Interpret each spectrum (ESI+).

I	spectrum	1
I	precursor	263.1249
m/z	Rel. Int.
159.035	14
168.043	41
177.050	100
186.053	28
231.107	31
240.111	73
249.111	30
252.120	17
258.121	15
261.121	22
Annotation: No annotation. Eluted at 597 s.

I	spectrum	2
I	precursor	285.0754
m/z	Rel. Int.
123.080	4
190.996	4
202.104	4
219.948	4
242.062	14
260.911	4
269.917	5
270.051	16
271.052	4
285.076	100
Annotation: Ion formula probably C16H13O5+. Eluted at 315 s.

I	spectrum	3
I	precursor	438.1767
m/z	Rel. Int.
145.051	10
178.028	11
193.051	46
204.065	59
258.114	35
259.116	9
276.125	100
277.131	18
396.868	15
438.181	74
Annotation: Precursor loses C6H10O5 to 276.125, C6H12O6 to 258.114. Tentative formulas, best first: C21H28NO9+ (score 0.30, explains 70%). Eluted at 138 s.

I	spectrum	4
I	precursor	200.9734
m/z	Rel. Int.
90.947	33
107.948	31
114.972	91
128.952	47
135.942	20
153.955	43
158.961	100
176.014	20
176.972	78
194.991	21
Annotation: Reads as inorganic or metal-containing ion. This scan alone may not settle the call. (p = 0.78). Eluted at 901 s.

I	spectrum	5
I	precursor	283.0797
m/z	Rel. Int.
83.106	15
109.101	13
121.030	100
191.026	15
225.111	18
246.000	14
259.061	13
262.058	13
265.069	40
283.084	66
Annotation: Precursor loses H2O to 265.069. Eluted at 145 s.

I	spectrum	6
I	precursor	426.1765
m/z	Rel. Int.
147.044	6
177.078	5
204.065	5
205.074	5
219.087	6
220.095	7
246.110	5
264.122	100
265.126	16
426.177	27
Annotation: Likely formula C20H27NO9 ([M+H]+, ion C20H28NO9+). (p = 0.85). Eluted at 92 s.
Assigned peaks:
  147.044 C9H7O2+
  204.065 C11H10NO3+
  219.087 C9H15O6+
  220.095 C12H14NO3+
  264.122 C14H18NO4+ loss of C6H10O5
  426.177 precursor

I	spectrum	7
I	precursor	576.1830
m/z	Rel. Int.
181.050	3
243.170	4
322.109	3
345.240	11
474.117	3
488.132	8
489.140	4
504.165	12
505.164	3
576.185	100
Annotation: No confident match or formula. Eluted at 491 s.

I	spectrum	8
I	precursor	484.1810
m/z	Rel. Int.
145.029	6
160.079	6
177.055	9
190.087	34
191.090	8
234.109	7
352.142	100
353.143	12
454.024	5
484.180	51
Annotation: Not annotated. Eluted at 100 s.

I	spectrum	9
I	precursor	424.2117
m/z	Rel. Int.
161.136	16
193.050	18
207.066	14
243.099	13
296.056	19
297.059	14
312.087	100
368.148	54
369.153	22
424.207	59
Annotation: Precursor loses C4H8 to 368.148. Eluted at 494 s.

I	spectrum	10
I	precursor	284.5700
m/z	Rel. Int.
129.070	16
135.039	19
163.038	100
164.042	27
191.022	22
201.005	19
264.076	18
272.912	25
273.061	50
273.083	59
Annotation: Not annotated. Eluted at 106 s.

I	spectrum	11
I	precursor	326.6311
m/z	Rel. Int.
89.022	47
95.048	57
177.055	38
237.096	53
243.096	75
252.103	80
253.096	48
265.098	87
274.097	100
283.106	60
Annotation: Low-mass fragments fit 89.022 C3H5O3+. Eluted at 187 s.

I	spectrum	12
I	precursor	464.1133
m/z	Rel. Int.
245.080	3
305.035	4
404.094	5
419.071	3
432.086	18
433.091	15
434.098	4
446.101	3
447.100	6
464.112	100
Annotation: Precursor loses H2O to 446.101, CH4O to 432.086, C2H4O2 to 404.094. Eluted at 276 s.

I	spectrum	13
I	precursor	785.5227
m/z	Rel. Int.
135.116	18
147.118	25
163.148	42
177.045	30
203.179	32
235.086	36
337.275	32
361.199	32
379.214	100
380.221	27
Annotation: Low-mass fragments fit 163.148 C12H19+, 147.118 C11H15+. Eluted at 484 s.

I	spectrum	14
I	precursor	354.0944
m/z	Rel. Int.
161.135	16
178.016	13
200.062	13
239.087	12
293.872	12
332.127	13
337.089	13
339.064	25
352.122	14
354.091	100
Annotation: Ion formula probably C17H17NNaO6+. This ion alone may not settle the call. Eluted at 260 s.

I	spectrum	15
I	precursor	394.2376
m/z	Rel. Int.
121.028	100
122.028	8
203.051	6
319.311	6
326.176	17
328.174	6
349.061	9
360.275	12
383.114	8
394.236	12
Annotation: Precursor loses C5H8 to 326.176. Tentative formulas, best first: C25H32NO3+ (score 0.24, explains 36%). Eluted at 585 s.

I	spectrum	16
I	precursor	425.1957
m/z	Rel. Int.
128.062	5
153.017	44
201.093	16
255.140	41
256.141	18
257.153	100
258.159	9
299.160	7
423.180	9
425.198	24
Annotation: Likely formula C25H28O6 ([M+H]+, ion C25H29O6+). This scan alone may not settle the call. (p = 0.91). Eluted at 409 s.
Candidates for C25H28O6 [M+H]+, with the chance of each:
  Sigmoidin A, CC(C)=CCc1cc(C2CC(=O)c3c(O)cc(O)cc3O2)c(CC=C(C)C)c(O)c1O: 0.25
  C=C(C)CCc1cc(C=CC(=O)c2c(O)cc(O)cc2O)c(CCC(=C)C)c(O)c1O: 0.07
  something else: 0.68
Assigned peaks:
  153.017 C7H5O4+
  257.153 C17H21O2+ loss of C8H8O4
  425.198 precursor

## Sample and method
Sample origin: Citrus sinensis
Acquired on: maXis 4G
Preparation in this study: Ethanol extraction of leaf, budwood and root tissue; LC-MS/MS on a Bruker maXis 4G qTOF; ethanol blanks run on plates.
Run details: material: Roots; extract: ethanol; strain: Parson Brown scion; genotype: rootstock Sour Orange; setting: orchard grove; health: Sick; disease rating: 3
Project: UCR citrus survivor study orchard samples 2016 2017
